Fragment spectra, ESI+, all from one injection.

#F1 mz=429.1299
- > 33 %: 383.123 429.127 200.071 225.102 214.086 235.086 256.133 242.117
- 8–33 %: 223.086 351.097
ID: No confident formula. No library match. Observed at 10.0 min.

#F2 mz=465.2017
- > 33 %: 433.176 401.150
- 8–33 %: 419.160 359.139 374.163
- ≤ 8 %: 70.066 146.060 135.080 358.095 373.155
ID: Neutral losses: CH4O to 433.176, C2H6O to 419.160. Candidate ion formulas, none certain: C26H29N2O6+, score 0.64; C18H33N4O8S+, score 0.11. Top candidate: [M+H]+ of C26H28N2O6. If C26H29N2O6+: peaks explained: 433.176 C25H25N2O5+, 419.160 C24H23N2O5+, 401.150 C24H21N2O4+, 373.155 C23H21N2O3+, 359.139 C22H19N2O3+, 146.060 C9H8NO+, 135.080 C9H11O+, 70.066 C4H8N+. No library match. Observed at 9.9 min.

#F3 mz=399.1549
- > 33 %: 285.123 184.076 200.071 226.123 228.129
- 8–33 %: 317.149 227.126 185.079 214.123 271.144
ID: No confident formula. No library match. Observed at 10.1 min.

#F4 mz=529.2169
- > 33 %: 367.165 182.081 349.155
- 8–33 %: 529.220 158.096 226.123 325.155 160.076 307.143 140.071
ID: Neutral losses: C6H10O5 to 367.165, C6H12O6 to 349.155. Low-mass fragments fit 160.076 C10H10NO+, 158.096 C11H12N+, 140.071 C7H10NO2+. No confident formula. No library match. Observed at 9.8 min.

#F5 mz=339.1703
- > 33 %: 182.027 152.107 [C9H14NO+ loss of C11H9NO2] 229.191 323.168 257.129 [C15H17N2O2+ loss of C5H6O] 86.097 [C5H12N+] 202.180 99.056 [C4H7N2O+] 295.110 164.017
ID: Best ion formula, uncertain: C20H23N2O3+. Another ion of the same compound would help confirm this. Observed at 9.8 min.

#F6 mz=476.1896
- > 33 %: 105.070 [C8H9+] 476.188 [C22H31NNaO9+ (precursor)] 345.167 [C18H26NaO5+ loss of C4H5NO4] 106.074 389.157
- 8–33 %: 70.066 [C4H8N+] 193.120 [C10H18NaO2+] 174.029 [C8H7NaO3+•] 365.174 156.018
ID: Likely formula C22H31NO9 ([M+Na]+, ion C22H31NNaO9+). A better scan would help confirm this. Observed at 10.1 min.

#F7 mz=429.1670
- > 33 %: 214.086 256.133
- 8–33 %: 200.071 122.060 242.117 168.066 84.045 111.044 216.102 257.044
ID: Low-mass fragments fit 168.066 C8H10NO3+, 122.060 C7H8NO+, 111.044 C6H7O2+, 84.045 C4H6NO+. No confident formula. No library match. Observed at 10.1 min.

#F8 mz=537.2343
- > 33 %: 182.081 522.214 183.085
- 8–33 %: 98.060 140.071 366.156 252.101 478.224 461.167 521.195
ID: Low-mass fragments fit 140.071 C7H10NO2+, 98.060 C5H8NO+. No confident formula. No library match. Observed at 10.0 min.

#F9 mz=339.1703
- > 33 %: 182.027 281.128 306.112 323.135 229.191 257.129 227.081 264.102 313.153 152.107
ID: Low-mass fragments fit 152.107 C9H14NO+. No confident formula. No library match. Observed at 9.9 min.

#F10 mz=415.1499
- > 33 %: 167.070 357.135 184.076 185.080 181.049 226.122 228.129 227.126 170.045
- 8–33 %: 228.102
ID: Low-mass fragments fit 170.045 C7H8NO4+. No confident formula. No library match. Observed at 10.0 min.

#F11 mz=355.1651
- > 33 %: 255.149 [C16H19N2O+ loss of C4H4O3] 273.150 [C17H21O3+ loss of C3H2N2O] 297.159 271.144 [C16H19N2O2+ loss of C4H4O2] 158.096 [C11H12N+ loss of C9H11NO4] 140.071 [C7H10NO2+] 272.147
- 8–33 %: 81.034 [C5H5O+] 245.155 325.154
ID: Likely formula C20H22N2O4 ([M+H]+, ion C20H23N2O4+). A better scan would help confirm this. Observed at 10.0 min.

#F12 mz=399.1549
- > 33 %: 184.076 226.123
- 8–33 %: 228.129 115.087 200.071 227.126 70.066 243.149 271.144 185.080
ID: Low-mass fragments fit 115.087 C5H11N2O+. No confident formula. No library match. Observed at 9.9 min.

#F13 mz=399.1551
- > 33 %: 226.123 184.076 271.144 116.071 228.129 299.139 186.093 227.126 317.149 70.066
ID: Low-mass fragments fit 116.071 C5H10NO2+. No confident formula. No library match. Observed at 9.9 min.

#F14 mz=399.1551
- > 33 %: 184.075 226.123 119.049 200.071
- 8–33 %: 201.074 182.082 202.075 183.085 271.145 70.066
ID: No confident formula. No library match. Observed at 9.9 min.

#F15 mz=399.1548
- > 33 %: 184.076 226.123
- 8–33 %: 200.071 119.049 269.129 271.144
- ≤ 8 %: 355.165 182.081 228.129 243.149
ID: Candidate ion formulas, none certain: C21H23N2O6+, score 0.64. Top candidate: [M+H]+ of C21H22N2O6. If C21H23N2O6+: fragments: 355.165 C20H23N2O4+, 271.144 C16H19N2O2+, 269.129 C16H17N2O2+, 243.149 C15H19N2O+, 226.123 C15H16NO+, 200.071 C12H10NO2+, 184.076 C12H10NO+, 182.081 C9H12NO3+, 119.049 C8H7O+. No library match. Observed at 9.9 min.

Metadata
Species named by the depositors: Streptomyces
Mass spectrometer: Q Exactive
This injection: extract: methanol; genotype: wild type
Data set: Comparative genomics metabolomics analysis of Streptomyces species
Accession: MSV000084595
